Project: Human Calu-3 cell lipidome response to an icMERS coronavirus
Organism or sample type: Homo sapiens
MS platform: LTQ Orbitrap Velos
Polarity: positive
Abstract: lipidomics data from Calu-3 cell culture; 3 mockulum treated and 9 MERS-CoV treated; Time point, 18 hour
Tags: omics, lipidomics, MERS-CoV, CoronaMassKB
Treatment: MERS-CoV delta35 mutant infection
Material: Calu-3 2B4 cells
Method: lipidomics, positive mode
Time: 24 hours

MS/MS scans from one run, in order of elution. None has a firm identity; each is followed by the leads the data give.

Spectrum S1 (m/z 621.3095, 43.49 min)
strong (>30%): 227.2010 [C14H27O2+] 621.3105 [precursor]
medium (5-30%): 215.1433 [C15H19O+] 223.0525 [C11H12O3P+] 228.2042 271.2063 [C19H27O+] 279.1146 [C15H20O3P+] 335.1776 [C19H28O3P+] 433.1544 [C19H31O7P2+] 453.1231 [C21H27O7P2+] 509.1859 [C25H35O7P2+]
weak (<5%): 159.0808 213.1639 241.1947 243.1742 565.2493 [C29H43O7P2+]
C33H51O7P2+; most likely C33H50O7P2 as [M+H]+. No structure assigned. A better scan would help confirm this.
Chance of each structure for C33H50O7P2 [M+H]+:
  CC(C)(C)c1ccc(OP2OCC3(CO2)COP(=O)(Oc2ccc(C(C)(C)C)cc2C(C)(C)C)OC3)c(C(C)(C)C)c1, p=0.29
  CC(C)(C)c1ccc(OP2(=O)OCC3(CO2)COP(=O)(c2ccc(C(C)(C)C)cc2C(C)(C)C)OC3)c(C(C)(C)C)c1 (in silico), p=0.03
  none of these, p=0.68

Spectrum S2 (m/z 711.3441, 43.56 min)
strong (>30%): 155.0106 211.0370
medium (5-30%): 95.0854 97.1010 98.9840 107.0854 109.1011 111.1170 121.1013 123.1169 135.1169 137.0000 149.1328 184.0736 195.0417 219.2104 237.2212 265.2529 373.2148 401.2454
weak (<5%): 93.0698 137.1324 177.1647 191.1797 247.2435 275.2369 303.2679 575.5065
By mass alone: 149.1328 C11H17+, 135.1169 C10H15+, 123.1169 C9H15+, 121.1013 C9H13+, 111.1170 C8H15+, 109.1011 C8H13+, 107.0854 C8H11+, 97.1010 C7H13+, 95.0854 C7H11+. No confident formula. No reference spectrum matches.

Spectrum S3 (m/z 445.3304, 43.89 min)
strong (>30%): 149.0236 [C8H5O3+]
medium (5-30%): 97.1012 [C7H13+] 123.1160 139.1483 [C10H19+] 149.0446 167.0342 [C8H7O4+] 177.0901 334.0942 341.0180 359.0287 427.3471 434.8367
weak (<5%): 176.8565 179.2216 205.1634 309.2762
C28H45O4+; most likely C28H44O4 as [M+H]+. No structure assigned.
Chance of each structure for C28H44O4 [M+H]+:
  CCCCCCC=CCCOC(=O)c1ccccc1C(=O)OCCCCCCCCCC (in silico), p=0.11
  none of these, p=0.89

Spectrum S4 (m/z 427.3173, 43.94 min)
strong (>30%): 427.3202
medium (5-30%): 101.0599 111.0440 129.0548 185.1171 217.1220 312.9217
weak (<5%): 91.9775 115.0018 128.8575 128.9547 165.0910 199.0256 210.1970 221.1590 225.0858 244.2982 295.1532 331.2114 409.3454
By mass alone: 129.0548 C6H9O3+, 111.0440 C6H7O2+, 101.0599 C5H9O2+. No confident formula. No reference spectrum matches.

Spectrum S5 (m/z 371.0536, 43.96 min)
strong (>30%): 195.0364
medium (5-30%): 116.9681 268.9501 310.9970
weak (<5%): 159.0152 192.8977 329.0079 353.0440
Reads as metal adduct ion.

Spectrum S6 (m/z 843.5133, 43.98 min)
strong (>30%): 176.9925 [C3H7NaO5P+] 195.0032 [C3H9NaO6P+] 339.2898 [C21H39O3+] 441.2384 [C21H39NaO6P+] 459.2486 [C21H41NaO7P+] 487.2221 [C25H37NaO6P+] 505.2333 [C25H39NaO7P+]
medium (5-30%): 91.0540 [C7H7+] 93.0699 [C7H9+] 95.0854 [C7H11+] 120.9662 131.0857 [C10H11+] 184.0738 379.2819 [C21H40NaO4+] 385.2737 407.2562 425.2672 579.2662 843.5077 [precursor]
weak (<5%): 105.0698 107.0857 [C8H11+] 109.1012 [C8H13+] 119.0859 [C9H11+] 121.1012 135.1172 145.1016 481.2322 533.2861
C46H77NaO10P+; most likely C46H77O10P as [M+Na]+. No structure assigned.

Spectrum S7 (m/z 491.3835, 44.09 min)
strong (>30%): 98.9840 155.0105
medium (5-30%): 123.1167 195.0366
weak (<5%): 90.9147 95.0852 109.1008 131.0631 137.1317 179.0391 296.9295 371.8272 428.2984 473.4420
By mass alone: 123.1167 C9H15+. Ranked ion formulas (unconfirmed): C27H56O5P+ 0.16. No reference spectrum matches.

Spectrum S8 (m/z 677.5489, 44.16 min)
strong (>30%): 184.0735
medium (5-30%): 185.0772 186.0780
Reads as inorganic or metal-containing ion. A better scan would help confirm this.

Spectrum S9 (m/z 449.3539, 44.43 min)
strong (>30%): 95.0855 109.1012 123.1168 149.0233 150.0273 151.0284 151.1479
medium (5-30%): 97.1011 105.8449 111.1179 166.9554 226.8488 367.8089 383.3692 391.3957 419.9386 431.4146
By mass alone: 151.1479 C11H19+, 123.1168 C9H15+, 109.1012 C8H13+, 97.1011 C7H13+, 95.0855 C7H11+. No confident formula. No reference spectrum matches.

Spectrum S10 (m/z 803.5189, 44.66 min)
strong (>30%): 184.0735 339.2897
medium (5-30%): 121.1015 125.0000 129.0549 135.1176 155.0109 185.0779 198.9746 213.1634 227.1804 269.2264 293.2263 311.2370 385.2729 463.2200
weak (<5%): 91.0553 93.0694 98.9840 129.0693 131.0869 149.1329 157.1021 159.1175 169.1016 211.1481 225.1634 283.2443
By mass alone: 135.1176 C10H15+, 129.0549 C6H9O3+, 121.1015 C9H13+. No confident formula. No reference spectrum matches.

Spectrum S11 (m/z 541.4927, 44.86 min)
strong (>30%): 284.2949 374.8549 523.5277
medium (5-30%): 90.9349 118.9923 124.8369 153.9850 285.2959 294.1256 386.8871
Tentative composition C32H65N2O4+. A better scan would help confirm this.

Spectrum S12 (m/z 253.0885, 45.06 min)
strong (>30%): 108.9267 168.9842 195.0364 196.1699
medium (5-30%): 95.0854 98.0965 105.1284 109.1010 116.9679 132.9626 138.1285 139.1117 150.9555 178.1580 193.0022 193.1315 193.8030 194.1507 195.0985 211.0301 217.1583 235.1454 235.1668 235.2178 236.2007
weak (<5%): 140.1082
By mass alone: 139.1117 C9H15O+, 109.1010 C8H13+, 95.0854 C7H11+. No confident formula. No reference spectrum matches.

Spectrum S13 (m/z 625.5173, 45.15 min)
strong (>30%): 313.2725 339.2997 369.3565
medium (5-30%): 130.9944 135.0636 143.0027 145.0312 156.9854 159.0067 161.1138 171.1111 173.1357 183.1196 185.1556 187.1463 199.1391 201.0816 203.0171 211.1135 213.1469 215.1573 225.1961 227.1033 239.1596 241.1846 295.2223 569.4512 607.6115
Ion formula C41H69O4+; adduct and structure open. A better scan would help confirm this. Some main peaks are unassigned, so the spectrum may be mixed.

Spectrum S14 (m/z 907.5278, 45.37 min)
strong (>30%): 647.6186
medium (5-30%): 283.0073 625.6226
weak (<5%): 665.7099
Ion formula C47H81NaO13P+; adduct and structure open. Another ion of the same compound would help confirm this.

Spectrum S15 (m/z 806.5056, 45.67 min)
strong (>30%): 370.1486 [C27H18N2+•] 588.3574 [C37H47N3NaO2+]
medium (5-30%): 241.0836 [C13H14NaO3+]
C48H69N3NaO6+; most likely C48H69N3O6 as [M+Na]+. No structure assigned. A better scan would help confirm this.
Chance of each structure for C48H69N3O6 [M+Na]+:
  Irganox 3114, CC(C)(C)c1cc(Cn2c(=O)n(Cc3cc(C(C)(C)C)c(O)c(C(C)(C)C)c3)c(=O)n(Cc3cc(C(C)(C)C)c(O)c(C(C)(C)C)c3)c2=O)cc(C(C)(C)C)c1O, p=0.30
  none of these, p=0.70

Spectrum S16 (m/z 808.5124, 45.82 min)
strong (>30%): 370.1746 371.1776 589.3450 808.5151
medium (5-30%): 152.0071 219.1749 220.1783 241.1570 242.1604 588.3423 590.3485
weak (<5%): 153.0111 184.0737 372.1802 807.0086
Tentatively Irganox 3114, CC(C)(C)c1cc(Cn2c(=O)n(Cc3cc(C(C)(C)C)c(O)c(C(C)(C)C)c3)c(=O)n(Cc3cc(C(C)(C)C)c(O)c(C(C)(C)C)c3)c2=O)cc(C(C)(C)C)c1O (C48H69N3O6, [M+Na]+). What was isolated is the M+2 isotope of that ion.

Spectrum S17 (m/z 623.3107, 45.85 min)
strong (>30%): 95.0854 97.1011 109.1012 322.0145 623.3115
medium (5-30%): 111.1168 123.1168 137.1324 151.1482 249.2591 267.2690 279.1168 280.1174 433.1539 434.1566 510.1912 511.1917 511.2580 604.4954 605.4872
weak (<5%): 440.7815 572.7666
By mass alone: 151.1482 C11H19+, 137.1324 C10H17+, 123.1168 C9H15+, 111.1168 C8H15+, 109.1012 C8H13+, 97.1011 C7H13+, 95.0854 C7H11+. No confident formula. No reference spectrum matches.

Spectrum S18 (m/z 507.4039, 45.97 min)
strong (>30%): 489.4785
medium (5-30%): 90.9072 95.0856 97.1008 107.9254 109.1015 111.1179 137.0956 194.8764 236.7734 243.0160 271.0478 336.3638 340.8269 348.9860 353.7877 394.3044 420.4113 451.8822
By mass alone: 109.1015 C8H13+, 97.1008 C7H13+, 95.0856 C7H11+. No confident formula. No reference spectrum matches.

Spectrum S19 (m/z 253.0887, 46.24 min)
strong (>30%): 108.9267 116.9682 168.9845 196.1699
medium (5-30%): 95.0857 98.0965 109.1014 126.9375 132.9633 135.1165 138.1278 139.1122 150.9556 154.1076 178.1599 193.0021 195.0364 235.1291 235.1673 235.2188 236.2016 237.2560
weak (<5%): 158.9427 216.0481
By mass alone: 139.1122 C9H15O+, 135.1165 C10H15+, 109.1014 C8H13+, 95.0857 C7H11+. No confident formula. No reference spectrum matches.
